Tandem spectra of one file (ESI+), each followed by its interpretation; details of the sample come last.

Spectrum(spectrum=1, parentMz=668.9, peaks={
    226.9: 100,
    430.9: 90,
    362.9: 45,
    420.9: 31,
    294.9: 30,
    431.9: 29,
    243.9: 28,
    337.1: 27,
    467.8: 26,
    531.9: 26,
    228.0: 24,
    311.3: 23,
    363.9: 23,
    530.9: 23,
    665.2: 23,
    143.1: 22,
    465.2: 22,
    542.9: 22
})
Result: Likely inorganic or metal-containing ion. tR 582 s.

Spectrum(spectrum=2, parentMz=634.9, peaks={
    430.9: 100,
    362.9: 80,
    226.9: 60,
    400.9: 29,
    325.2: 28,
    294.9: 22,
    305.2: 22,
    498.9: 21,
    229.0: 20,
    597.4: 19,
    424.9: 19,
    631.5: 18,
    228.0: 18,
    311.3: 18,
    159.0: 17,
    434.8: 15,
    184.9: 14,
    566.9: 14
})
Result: Likely inorganic or metal-containing ion. tR 535 s.

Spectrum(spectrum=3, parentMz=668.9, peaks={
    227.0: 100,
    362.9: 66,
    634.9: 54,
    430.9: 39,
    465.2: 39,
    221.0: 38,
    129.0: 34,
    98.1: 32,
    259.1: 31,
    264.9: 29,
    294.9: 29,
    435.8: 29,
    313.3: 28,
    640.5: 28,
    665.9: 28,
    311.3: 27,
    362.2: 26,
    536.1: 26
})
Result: Likely inorganic or metal-containing ion. tR 547 s.

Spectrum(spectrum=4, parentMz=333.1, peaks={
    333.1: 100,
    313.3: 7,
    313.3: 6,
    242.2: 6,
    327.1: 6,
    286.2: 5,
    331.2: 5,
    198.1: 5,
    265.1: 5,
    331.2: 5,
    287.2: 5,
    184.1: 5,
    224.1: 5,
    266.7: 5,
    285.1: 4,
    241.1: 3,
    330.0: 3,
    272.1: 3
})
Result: Tentative composition C20H22NaO3+. Another ion of the same compound would help confirm this. tR 451 s.

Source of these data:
Species named by the depositors: Homo sapiens
Instrument: maXis
Project: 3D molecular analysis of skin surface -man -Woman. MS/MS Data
